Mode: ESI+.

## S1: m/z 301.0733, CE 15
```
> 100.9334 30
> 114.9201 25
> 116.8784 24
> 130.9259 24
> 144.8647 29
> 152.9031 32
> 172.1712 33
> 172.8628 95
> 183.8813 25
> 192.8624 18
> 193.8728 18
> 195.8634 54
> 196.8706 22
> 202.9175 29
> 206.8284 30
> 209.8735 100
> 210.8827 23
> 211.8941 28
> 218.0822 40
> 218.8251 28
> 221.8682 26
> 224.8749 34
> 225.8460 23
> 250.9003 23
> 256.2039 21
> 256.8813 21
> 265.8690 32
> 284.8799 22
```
Best ion formula, uncertain: C18H15NaOP+. Another ion of the same compound would help confirm this. Much of the strong signal is not assigned to this ion. The spectrum may be mixed. It comes off at 24.3 min.

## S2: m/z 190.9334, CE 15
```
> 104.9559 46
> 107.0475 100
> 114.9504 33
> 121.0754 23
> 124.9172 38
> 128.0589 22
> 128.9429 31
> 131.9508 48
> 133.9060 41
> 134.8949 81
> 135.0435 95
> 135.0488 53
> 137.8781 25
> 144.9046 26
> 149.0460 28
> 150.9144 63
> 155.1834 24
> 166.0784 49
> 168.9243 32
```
Likely inorganic or metal-containing ion. This scan alone may not settle the call. (p = 0.78). It comes off at 24.1 min.

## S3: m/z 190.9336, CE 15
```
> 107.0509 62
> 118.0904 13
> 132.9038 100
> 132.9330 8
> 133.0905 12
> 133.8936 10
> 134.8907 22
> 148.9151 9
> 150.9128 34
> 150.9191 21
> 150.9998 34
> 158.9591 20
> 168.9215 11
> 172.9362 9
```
Likely inorganic or metal-containing ion. This scan alone may not settle the call. (p = 0.75). It comes off at 23.8 min.

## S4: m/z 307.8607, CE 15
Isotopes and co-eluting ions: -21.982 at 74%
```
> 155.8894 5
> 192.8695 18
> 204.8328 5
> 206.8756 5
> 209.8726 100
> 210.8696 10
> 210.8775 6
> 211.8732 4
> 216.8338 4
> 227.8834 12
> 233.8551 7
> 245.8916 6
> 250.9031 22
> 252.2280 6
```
Likely inorganic or metal-containing ion. (p = 0.80). It comes off at 24.0 min.

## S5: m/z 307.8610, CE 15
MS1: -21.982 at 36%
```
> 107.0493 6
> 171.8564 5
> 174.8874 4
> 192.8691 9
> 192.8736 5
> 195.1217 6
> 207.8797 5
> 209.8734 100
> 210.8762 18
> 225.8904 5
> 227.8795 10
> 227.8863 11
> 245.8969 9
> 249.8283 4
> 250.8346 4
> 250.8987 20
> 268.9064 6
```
Likely inorganic or metal-containing ion. (p = 0.80). It comes off at 24.6 min.

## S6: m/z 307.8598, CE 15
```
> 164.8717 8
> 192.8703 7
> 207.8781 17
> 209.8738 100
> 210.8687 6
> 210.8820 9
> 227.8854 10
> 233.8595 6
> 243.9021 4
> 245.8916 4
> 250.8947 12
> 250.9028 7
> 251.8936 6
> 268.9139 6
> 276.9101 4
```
Likely inorganic or metal-containing ion. This scan alone may not settle the call. (p = 0.75) The spectrum may be mixed. It comes off at 24.3 min.

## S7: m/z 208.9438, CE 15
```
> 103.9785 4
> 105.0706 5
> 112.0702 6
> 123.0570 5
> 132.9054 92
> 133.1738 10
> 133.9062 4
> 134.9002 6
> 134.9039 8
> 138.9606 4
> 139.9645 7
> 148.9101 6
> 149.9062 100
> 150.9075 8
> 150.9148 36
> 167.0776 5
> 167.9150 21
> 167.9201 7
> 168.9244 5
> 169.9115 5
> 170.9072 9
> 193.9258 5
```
Likely inorganic or metal-containing ion. (p = 0.80) The spectrum may be mixed. It comes off at 23.7 min.

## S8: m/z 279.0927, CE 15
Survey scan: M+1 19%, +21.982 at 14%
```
> 116.9312 5
> 123.0028 5
> 171.0361 7
> 173.0503 6
> 183.0372 9
> 201.0468 100 C12H10OP+ (loss of C6H6)
> 202.0477 13
> 202.0542 9
> 279.0929 40 C18H16OP+ (precursor)
```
[M+H]+ of C18H15OP; best candidate, uncertain: Triphenylphosphine oxide, O=P(c1ccccc1)(c1ccccc1)c1ccccc1. This scan alone may not settle the call. (p = 0.58). It comes off at 24.0 min.
Candidates for C18H15OP [M+H]+, with the chance of each: 0.58 Triphenylphosphine oxide, O=P(c1ccccc1)(c1ccccc1)c1ccccc1; 0.42 none of these

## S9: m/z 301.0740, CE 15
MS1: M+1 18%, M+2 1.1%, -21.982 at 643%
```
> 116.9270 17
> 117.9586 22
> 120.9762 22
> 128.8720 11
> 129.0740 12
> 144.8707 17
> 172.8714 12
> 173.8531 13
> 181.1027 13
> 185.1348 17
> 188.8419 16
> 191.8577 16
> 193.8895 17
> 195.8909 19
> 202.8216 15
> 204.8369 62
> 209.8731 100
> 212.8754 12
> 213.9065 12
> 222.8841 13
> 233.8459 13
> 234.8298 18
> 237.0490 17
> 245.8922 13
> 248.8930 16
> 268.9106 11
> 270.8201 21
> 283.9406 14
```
Ion formula C18H15NaOP+; adduct and structure open. Another ion of the same compound would help confirm this. Much of the strong signal is not assigned to this ion. It comes off at 24.9 min.

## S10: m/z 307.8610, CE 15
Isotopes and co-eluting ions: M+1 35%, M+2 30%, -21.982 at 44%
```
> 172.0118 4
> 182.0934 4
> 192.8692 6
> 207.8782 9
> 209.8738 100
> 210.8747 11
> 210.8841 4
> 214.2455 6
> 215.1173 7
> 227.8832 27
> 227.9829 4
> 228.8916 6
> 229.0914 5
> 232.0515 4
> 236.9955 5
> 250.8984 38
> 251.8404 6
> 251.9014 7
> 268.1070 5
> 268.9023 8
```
Likely inorganic or metal-containing ion. (p = 0.80). It comes off at 23.7 min.

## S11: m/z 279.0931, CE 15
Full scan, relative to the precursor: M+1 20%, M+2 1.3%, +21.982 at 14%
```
> 128.0629 4
> 133.0203 6
> 152.0620 4
> 171.0332 4
> 173.0511 12
> 183.0384 6
> 201.0468 100 C12H10OP+ (loss of C6H6)
> 202.0477 12
> 279.0938 51 C18H16OP+ (precursor)
```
[M+H]+ of C18H15OP; best candidate, uncertain: Triphenylphosphine oxide, O=P(c1ccccc1)(c1ccccc1)c1ccccc1. This scan alone may not settle the call. (p = 0.58). It comes off at 24.5 min.
Candidates for C18H15OP [M+H]+, with the chance of each: 0.58 Triphenylphosphine oxide, O=P(c1ccccc1)(c1ccccc1)c1ccccc1; 0.42 none of these

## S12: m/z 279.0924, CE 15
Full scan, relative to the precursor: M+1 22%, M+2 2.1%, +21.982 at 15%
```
> 128.0638 6
> 171.0325 4
> 171.0383 6
> 173.0515 15
> 183.0358 6
> 201.0469 100 C12H10OP+ (loss of C6H6)
> 202.0484 8
> 279.0945 48 C18H16OP+ (precursor)
```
[M+H]+ of C18H15OP; best candidate, uncertain: Triphenylphosphine oxide, O=P(c1ccccc1)(c1ccccc1)c1ccccc1. This scan alone may not settle the call. (p = 0.66). It comes off at 24.3 min.
Candidates for C18H15OP [M+H]+, with the chance of each: 0.66 Triphenylphosphine oxide, O=P(c1ccccc1)(c1ccccc1)c1ccccc1; 0.34 none of these

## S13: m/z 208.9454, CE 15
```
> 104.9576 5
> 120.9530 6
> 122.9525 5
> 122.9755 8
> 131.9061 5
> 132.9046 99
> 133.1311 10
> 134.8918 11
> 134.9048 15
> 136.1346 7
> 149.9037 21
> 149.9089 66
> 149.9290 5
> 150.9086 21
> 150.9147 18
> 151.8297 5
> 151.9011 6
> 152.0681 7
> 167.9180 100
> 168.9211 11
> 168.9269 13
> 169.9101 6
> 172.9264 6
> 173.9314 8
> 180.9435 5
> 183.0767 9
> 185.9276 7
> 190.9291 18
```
Likely inorganic or metal-containing ion. (p = 0.80) The spectrum may be mixed. It comes off at 24.6 min.

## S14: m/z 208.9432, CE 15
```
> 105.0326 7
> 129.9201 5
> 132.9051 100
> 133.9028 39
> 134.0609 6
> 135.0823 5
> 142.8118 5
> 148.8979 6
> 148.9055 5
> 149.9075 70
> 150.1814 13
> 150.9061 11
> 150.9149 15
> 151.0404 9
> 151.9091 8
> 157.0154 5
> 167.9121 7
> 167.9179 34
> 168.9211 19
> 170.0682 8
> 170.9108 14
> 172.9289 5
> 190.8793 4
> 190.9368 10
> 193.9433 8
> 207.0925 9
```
Likely inorganic or metal-containing ion. (p = 0.80) The spectrum may be mixed. It comes off at 24.1 min.

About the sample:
Mass spectrometer: Waters SYNAPT G2-S
